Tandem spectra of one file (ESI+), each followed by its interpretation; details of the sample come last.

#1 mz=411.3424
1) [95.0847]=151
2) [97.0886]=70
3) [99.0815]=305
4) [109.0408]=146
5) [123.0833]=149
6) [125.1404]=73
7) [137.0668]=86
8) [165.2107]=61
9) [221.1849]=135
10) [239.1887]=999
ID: Composition C25H47O4+; not identified further. A better scan would help confirm this. Much of the strong signal is not assigned to this ion. tR 65.7 min.

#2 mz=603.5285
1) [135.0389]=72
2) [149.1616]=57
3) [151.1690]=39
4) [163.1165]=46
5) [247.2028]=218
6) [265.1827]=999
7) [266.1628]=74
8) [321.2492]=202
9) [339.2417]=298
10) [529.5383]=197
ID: Composition C39H71O4+; not identified further. A better scan would help confirm this. Much of the strong signal is not assigned to this ion. tR 64.6 min.

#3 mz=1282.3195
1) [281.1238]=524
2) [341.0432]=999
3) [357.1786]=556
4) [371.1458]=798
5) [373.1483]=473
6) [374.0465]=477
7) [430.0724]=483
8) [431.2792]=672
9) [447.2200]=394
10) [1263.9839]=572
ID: Ion formula probably C63H58Cl2N9O17+. tR 65.5 min.

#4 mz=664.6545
1) [551.3458]=34
2) [552.3282]=99
3) [607.4202]=101
4) [608.3320]=688
5) [629.6522]=37
6) [646.6465]=999 = C43H84NO2+ (loss of H2O)
7) [647.5964]=55
ID: Probably Cer 43:1;O2, C43H85NO3, as [M+H]+. tR 65.9 min.

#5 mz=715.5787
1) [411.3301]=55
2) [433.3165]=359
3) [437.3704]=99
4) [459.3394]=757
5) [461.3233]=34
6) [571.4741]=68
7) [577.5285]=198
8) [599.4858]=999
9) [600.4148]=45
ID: Composition C43H80NaO6+; not identified further. A better scan would help confirm this. tR 65.8 min.

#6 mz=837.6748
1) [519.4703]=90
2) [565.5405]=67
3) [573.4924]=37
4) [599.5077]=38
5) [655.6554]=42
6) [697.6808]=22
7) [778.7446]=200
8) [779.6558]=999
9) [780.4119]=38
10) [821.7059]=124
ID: Composition C47H95N2NaO6P+; not identified further. A better scan would help confirm this. tR 66.3 min.

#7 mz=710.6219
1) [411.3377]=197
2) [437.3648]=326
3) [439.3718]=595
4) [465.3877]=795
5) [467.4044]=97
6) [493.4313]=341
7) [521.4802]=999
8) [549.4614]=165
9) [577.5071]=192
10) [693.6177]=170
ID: Composition C43H84NO6+; not identified further. tR 65.5 min.

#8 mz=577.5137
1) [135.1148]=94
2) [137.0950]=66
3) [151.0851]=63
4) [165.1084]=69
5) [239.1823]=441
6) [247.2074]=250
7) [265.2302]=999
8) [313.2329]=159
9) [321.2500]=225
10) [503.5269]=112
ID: Composition C37H69O4+; not identified further. A better scan would help confirm this. Much of the strong signal is not assigned to this ion. tR 65.7 min.

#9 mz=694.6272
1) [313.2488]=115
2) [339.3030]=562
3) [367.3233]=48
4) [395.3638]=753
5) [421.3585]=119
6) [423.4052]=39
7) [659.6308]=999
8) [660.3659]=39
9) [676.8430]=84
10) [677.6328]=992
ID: Ion formula probably C43H84NO5+. A better scan would help confirm this. tR 64.8 min.

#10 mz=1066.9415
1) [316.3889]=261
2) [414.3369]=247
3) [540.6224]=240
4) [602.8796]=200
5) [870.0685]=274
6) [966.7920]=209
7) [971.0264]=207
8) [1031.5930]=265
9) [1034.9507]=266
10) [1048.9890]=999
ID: Composition C72H124NO4+; not identified further. Another ion of the same compound would help confirm this. Much of the strong signal is not assigned to this ion. tR 65.6 min.

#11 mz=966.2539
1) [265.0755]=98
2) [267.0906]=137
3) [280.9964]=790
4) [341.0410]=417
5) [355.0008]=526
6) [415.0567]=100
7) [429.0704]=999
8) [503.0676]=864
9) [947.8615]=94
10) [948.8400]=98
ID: Reads as siloxane background ion. A better scan would help confirm this. tR 66.4 min.

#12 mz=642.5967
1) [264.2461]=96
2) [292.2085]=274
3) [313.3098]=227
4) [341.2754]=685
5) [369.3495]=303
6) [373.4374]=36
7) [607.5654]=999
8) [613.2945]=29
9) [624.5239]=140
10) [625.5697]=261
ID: Likely formula C39H76O5 ([M+NH4]+, ion C39H80NO5+). tR 64.6 min.

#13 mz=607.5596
1) [95.0851]=616 = C7H11+
2) [97.1007]=311 = C7H13+
3) [109.1006]=434 = C8H13+
4) [111.1164]=159 = C8H15+
5) [123.1162]=247 = C9H15+
6) [137.1317]=129 = C10H17+
7) [151.1472]=46 = C11H19+
8) [249.2560]=38 = C18H33+
9) [267.2666]=158 = C18H35O+
10) [607.5620]=999 = precursor
ID: Composition C39H75O4+; not identified further. Class: Glycerolipids. tR 64.6 min.

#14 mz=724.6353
1) [364.3270]=170
2) [425.3467]=553
3) [437.3612]=332 = C27H49O4+
4) [451.4013]=999
5) [453.3753]=281
6) [549.5040]=521
7) [563.5000]=348 = C36H67O4+
8) [577.5373]=507
9) [591.5536]=348
10) [707.6423]=269
ID: Composition C44H86NO6+; not identified further. Class: Glycerolipids. A better scan would help confirm this. tR 66.4 min.

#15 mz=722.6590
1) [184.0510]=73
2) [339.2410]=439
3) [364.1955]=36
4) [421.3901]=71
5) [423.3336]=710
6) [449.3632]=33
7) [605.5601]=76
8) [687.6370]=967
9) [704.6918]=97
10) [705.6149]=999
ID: Composition C45H88NO5+; not identified further. A better scan would help confirm this. Much of the strong signal is not assigned to this ion. tR 66.3 min.

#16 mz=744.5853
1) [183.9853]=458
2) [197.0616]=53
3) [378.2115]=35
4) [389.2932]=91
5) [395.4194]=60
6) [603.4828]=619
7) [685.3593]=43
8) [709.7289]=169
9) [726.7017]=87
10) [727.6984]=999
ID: Ion formula probably C42H83NO7P+. A better scan would help confirm this. Much of the strong signal is not assigned to this ion. tR 64.5 min.

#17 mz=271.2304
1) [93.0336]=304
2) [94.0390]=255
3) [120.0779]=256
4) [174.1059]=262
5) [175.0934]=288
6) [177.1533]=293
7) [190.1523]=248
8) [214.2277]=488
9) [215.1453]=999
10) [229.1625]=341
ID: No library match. Formula: undetermined. tR 65.6 min.

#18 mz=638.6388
1) [95.0850]=34
2) [109.1005]=26
3) [266.2823]=226 = C18H36N+
4) [284.2928]=447 = C18H38NO+
5) [302.3031]=70 = C18H40NO2+
6) [354.3707]=241 = C23H48NO+
7) [602.6191]=62 = C41H80NO+ (loss of 2 H2O)
8) [620.6295]=999 = C41H82NO2+ (loss of H2O)
ID: Probably Cer 41:0;O2, C41H83NO3, as [M+H]+. tR 64.8 min.

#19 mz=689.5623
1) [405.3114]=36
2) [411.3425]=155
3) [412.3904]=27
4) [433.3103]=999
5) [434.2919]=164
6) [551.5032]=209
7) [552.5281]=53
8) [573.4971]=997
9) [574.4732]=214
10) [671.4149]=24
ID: Composition C41H78NaO6+; not identified further. A better scan would help confirm this. tR 65.7 min.

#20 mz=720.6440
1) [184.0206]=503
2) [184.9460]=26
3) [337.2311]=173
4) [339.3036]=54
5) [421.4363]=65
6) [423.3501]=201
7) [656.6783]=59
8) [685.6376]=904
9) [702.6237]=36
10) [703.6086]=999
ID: Ion formula probably C45H86NO5+. tR 65.2 min.

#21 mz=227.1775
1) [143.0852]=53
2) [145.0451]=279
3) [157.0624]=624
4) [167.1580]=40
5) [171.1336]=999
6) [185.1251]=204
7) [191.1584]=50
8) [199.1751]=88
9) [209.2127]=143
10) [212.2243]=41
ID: Composition C17H23+; not identified further. A better scan would help confirm this. Much of the strong signal is not assigned to this ion. tR 65.6 min.

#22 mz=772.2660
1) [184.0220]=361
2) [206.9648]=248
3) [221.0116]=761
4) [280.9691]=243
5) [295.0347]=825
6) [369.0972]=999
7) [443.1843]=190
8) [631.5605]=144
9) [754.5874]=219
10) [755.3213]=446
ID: Reads as siloxane background ion. A better scan would help confirm this. tR 64.7 min.

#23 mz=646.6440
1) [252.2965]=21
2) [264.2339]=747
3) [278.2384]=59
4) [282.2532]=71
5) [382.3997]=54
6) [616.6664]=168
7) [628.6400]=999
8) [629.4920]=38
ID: Composition C43H84NO2+; not identified further. A better scan would help confirm this. tR 65.9 min.

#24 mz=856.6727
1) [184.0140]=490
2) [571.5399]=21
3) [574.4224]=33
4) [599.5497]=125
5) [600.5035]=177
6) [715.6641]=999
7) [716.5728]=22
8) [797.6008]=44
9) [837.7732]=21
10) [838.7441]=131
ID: Ion formula probably C49H95NO8P+. tR 66.2 min.

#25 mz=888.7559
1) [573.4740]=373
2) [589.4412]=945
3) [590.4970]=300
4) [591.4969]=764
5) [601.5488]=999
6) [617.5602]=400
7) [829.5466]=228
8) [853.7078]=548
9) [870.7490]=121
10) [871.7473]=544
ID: Ion formula probably C55H102NO7+. A better scan would help confirm this. tR 64.9 min.

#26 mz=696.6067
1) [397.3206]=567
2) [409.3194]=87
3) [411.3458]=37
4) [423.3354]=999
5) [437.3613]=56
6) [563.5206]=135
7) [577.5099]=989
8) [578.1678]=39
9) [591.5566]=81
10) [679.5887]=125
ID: Composition C42H82NO6+; not identified further. A better scan would help confirm this. tR 65.1 min.

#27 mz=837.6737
1) [146.9807]=148 = C2H5NaO4P+
2) [184.0719]=83
3) [615.6227]=25
4) [654.6097]=131
5) [655.6147]=999
6) [778.6011]=37
7) [779.6065]=393
ID: Composition C47H95N2NaO6P+; not identified further. tR 64.8 min.

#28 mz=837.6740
1) [146.9808]=119 = C2H5NaO4P+
2) [614.6190]=23
3) [632.6289]=22
4) [654.6118]=999
5) [778.6038]=389 = C44H86NNaO6P+ (loss of C3H9N)
6) [837.6696]=24 = precursor
ID: Probably SM 42:1;O2, C47H95N2O6P, as [M+Na]+. tR 65.4 min.

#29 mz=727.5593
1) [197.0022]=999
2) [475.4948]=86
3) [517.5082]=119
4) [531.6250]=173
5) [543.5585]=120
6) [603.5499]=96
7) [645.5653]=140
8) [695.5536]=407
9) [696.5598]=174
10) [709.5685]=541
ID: Ion formula probably C42H80O7P+. Another ion of the same compound would help confirm this. Much of the strong signal is not assigned to this ion. tR 64.5 min.

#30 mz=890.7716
1) [575.4752]=318
2) [577.5166]=743 = C37H69O4+
3) [589.4795]=127 = C37H65O5+
4) [591.5007]=924
5) [593.5186]=71
6) [603.5428]=119
7) [617.5008]=999 = C38H67NO5+•
8) [619.5057]=382
9) [831.5499]=71
10) [873.7421]=155
ID: Ion formula probably C55H104NO7+. tR 66.2 min.

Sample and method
Organism: Mus musculus
Study design: Lipidomics of mouse lungs during normal postnatal development, comparing post-natal day 7, day 14 and adult animals. Lipid fractions from a modified Folch extraction were analysed by LC-MS/MS.
Method: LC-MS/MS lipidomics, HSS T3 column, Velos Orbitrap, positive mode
Material: lung
Strain: C57BL/6J
Data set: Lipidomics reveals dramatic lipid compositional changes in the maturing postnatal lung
